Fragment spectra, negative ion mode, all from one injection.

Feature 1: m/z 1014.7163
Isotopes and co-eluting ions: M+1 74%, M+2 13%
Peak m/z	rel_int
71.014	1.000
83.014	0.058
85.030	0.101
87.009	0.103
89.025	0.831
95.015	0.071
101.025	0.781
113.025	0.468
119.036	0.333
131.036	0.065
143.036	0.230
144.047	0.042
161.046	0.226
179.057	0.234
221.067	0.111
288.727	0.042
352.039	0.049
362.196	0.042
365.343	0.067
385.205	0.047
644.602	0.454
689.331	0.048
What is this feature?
Small ions: 95.015 C5H3O2-, 89.025 C3H5O3-, 87.009 C3H3O3-, 85.030 C4H5O2-, 71.014 C3H3O2-. Elutes at 21.8 min. CE 30.

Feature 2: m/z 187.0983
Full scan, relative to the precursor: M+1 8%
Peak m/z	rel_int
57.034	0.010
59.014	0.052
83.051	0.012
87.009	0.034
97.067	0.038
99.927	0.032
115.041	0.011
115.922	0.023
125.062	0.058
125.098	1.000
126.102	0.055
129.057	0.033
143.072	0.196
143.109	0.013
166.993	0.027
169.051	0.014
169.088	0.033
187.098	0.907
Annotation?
Ion formula probably C9H15O4-. The call may need more than this one scan. (p = 0.71). Elutes at 21.6 min. CE 30.

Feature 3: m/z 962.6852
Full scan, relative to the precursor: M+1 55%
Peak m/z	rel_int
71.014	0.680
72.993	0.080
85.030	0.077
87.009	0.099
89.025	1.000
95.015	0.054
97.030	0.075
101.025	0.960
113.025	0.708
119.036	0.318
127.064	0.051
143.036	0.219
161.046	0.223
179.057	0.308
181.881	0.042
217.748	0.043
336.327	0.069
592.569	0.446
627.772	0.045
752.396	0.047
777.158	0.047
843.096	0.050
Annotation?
Small ions: 89.025 C3H5O3-, 87.009 C3H3O3-, 85.030 C4H5O2-, 72.993 C2HO3-, 71.014 C3H3O2-. Elutes at 22.2 min. CE 30.

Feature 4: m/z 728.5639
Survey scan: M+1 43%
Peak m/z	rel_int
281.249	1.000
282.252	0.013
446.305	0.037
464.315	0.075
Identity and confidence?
Main product ions: 464.315 C23H47NO6P-, 281.249 C18H33O2-. Ion formula probably C41H79NO7P-. Likely class: Glycerophospholipids. (p = 0.66). Elutes at 21.6 min. CE 30.

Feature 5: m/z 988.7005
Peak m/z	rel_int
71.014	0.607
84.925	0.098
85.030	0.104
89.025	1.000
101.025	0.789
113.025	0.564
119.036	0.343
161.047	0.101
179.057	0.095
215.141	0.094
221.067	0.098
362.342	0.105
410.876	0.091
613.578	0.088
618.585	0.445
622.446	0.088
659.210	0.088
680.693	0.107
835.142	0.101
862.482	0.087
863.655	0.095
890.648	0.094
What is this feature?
Small ions: 89.025 C3H5O3-, 85.030 C4H5O2-, 71.014 C3H3O2-. Elutes at 21.7 min. CE 30.

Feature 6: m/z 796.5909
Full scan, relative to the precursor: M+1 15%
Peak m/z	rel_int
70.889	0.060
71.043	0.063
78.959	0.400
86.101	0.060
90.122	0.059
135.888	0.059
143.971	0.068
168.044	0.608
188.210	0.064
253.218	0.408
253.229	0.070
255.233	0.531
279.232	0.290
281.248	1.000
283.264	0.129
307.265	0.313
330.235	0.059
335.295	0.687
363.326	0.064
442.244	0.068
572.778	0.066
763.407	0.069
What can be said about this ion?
Ion C45H83NO8P-, likely [M-H]- of C45H84NO8P; structure open. Likely class: Glycerophospholipids. This scan alone may not settle the call. (p = 0.89). Elutes at 22.1 min. CE 30.

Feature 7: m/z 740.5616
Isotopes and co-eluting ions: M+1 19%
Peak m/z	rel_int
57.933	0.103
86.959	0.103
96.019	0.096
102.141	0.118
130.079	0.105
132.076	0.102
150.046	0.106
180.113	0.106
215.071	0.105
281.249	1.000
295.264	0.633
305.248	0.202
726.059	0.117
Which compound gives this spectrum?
Peaks explained: 305.248 C20H33O2-, 295.264 C19H35O2-, 281.249 C18H33O2-, 215.071 C13H11O3-. Ion formula probably C42H79NO7P-. (p = 0.55). Elutes at 22.1 min. CE 30.

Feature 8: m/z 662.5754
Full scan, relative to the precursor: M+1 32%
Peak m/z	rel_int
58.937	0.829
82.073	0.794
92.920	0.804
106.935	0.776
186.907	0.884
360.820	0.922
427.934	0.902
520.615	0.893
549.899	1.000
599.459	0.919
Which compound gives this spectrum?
Likely inorganic or metal-containing ion. (p = 0.65). Elutes at 21.6 min. CE 30.

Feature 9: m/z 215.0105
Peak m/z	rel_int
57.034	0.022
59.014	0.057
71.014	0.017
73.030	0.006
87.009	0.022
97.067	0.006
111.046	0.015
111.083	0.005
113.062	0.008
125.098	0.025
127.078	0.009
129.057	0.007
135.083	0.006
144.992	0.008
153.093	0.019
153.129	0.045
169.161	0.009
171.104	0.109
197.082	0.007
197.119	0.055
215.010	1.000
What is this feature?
Small ions: 87.009 C3H3O3-, 73.030 C3H5O2-, 71.014 C3H3O2-, 59.014 C2H3O2-, 57.034 C3H5O-. The spectrum may be mixed. Elutes at 21.7 min. CE 30.

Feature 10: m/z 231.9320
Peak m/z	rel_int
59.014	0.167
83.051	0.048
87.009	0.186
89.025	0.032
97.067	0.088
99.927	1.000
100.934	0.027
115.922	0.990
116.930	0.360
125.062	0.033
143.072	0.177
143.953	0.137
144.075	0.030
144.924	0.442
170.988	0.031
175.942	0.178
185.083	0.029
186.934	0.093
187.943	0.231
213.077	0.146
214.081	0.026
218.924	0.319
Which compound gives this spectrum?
Likely inorganic or metal-containing ion. (p = 0.80). Elutes at 22.1 min. CE 30.

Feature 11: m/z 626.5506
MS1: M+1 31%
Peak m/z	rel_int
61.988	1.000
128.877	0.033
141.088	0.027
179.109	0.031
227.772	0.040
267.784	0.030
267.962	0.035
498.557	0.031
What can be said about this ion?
Ranked ion formulas (unconfirmed): C41H72NO3-, score 0.45. Elutes at 22.2 min. CE 30.

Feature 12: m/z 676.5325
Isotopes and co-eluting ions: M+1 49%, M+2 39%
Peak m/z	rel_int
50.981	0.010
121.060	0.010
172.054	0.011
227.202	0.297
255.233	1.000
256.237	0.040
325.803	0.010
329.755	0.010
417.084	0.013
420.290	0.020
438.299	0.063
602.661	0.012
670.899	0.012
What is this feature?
Assigned ions: 438.299 C21H45NO6P-, 255.233 C16H31O2-, 227.202 C14H27O2-. Ion C37H75NO7P-, likely [M-H]- of C37H76NO7P; structure open. Likely class: Glycerophospholipids. (p = 0.99). Elutes at 21.7 min. CE 30.

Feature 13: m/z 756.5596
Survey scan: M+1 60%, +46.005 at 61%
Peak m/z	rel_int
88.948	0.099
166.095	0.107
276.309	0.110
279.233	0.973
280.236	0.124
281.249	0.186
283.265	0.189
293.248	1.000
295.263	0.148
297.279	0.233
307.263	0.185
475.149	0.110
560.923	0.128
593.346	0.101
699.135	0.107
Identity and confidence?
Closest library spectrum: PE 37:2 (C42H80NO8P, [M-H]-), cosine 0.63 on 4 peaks; too weak to name it. Elutes at 21.7 min. CE 30.

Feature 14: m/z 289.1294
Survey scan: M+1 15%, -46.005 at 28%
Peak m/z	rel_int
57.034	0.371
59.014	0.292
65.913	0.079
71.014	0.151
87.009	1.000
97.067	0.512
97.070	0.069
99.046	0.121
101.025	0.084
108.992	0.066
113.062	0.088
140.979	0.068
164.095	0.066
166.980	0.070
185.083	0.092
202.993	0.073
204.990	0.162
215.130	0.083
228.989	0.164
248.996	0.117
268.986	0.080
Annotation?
Fragments: 97.067 C6H9O-, 87.009 C3H3O3-. Ion formula probably C13H21O7-. (p = 0.72). Elutes at 21.7 min. CE 30.

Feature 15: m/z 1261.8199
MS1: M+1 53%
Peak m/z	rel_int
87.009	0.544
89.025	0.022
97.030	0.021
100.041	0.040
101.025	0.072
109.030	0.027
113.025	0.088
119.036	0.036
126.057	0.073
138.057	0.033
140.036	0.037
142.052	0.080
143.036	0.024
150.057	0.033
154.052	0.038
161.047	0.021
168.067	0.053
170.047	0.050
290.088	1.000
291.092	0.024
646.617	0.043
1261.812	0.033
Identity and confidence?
Fragment formulas: 290.088 C11H16NO8-, 87.009 C3H3O3-. Ion C65H117N2O21-, likely [M-H]- of C65H118N2O21; structure open. Likely class: Sphingolipids. (p = 0.89). Elutes at 22.1 min. CE 30.
Ranked candidates for C65H118N2O21 [M-H]-: GM3 d18:1/24:1, CCCCCCCCC=CCCCCCCCCCCCCCC(=O)NC(COC1OC(CO)C(OC2OC(CO)C(O)C(OC3(C(=O)O)CC(O)C(NC(C)=O)C(C(O)C(O)CO)O3)C2O)C(O)C1O)C(O)C=CCCCCCCCCCCCCC 18%; GM3 d20:1/22:1, CCCCCCCCC=CCCCCCCCCCCCC(=O)NC(COC1OC(CO)C(OC2OC(CO)C(O)C(OC3(C(=O)O)CC(O)C(NC(C)=O)C(C(O)C(O)CO)O3)C2O)C(O)C1O)C(O)C=CCCCCCCCCCCCCCCC 12%; CCCCCCC=CCCCCCCCCCC(=O)NC(COC1OC(CO)C(OC2OC(CO)C(O)C(OC3(C(=O)O)CC(O)C(NC(C)=O)C(C(O)C(O)CO)O3)C2O)C(O)C1O)C(O)C=CCCCCCCCCCCCCCCCCCCC 4%; not listed 66%

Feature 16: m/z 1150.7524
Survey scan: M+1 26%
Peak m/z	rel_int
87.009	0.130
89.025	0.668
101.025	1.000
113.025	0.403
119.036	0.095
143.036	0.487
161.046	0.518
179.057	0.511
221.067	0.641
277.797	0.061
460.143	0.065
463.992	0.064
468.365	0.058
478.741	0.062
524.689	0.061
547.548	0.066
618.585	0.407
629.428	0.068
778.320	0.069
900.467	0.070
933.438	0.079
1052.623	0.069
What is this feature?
Small ions: 89.025 C3H5O3-, 87.009 C3H3O3-. Elutes at 21.6 min. CE 30.

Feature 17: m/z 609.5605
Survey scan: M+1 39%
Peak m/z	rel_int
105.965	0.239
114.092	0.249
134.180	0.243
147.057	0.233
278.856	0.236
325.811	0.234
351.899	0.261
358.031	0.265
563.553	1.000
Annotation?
Ranked ion formulas (unconfirmed): C37H73N2O4-, score 0.29. Elutes at 22.1 min. CE 30.

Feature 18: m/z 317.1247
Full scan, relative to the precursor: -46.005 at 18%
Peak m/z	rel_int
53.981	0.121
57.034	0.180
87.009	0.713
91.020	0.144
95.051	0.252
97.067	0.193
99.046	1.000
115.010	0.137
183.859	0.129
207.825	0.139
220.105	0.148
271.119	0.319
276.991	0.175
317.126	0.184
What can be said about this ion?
Neutral losses: CH2O2 to 271.119. Fragment formulas: 271.119 C13H19O6-, 87.009 C3H3O3-. Ion formula probably C14H21O8-. Elutes at 21.9 min. CE 30.

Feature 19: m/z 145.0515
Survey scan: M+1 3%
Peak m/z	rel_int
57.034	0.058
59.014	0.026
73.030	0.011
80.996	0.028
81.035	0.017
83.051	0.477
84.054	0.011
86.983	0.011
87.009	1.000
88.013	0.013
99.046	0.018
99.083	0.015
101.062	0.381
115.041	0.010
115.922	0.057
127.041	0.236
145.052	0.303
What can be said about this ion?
Neutral losses: H2O to 127.041, CO2 to 101.062. Main product ions: 87.009 C3H3O3-, 83.051 C5H7O-. Ion formula probably C6H9O4-. (p = 0.90). Elutes at 22.2 min. CE 30.

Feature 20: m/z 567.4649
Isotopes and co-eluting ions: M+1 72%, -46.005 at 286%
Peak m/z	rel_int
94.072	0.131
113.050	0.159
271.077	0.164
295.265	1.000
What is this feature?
Ion formula probably C34H63O6-. Another ion of the same compound would help confirm this. (p = 0.53). Elutes at 21.6 min. CE 30.

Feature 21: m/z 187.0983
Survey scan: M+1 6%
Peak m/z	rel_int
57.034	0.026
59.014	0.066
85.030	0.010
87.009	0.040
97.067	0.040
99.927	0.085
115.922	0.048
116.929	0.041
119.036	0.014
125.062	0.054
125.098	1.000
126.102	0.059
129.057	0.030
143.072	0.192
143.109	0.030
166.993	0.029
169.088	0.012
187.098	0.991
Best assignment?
Ion formula probably C9H15O4-. The call may need more than this one scan. (p = 0.71). Elutes at 22.1 min. CE 30.

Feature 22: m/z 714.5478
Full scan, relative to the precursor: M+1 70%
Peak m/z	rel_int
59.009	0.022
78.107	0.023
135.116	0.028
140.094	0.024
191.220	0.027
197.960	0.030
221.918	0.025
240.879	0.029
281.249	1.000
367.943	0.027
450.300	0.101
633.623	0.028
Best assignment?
Ion C40H77NO7P-, likely [M-H]- of C40H78NO7P; structure open. Likely class: Glycerophospholipids. This scan alone may not settle the call. (p = 0.86). Elutes at 21.8 min. CE 30.

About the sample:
Organism: Homo sapiens
Mass spectrometer: Thermo Q Exactive Orbitrap
Preparation in this study: Cells scraped, lipids extracted with methanol/MTBE/water, upper phase dried; reversed-phase C18 LC on Thermo Q Exactive Orbitrap with positive/negative polarity switching.
Material: pancreatic cancer cells
Extract: methanol/MTBE/water lipid extraction (upper MTBE phase)
Strain: MiaPaCa-2
Run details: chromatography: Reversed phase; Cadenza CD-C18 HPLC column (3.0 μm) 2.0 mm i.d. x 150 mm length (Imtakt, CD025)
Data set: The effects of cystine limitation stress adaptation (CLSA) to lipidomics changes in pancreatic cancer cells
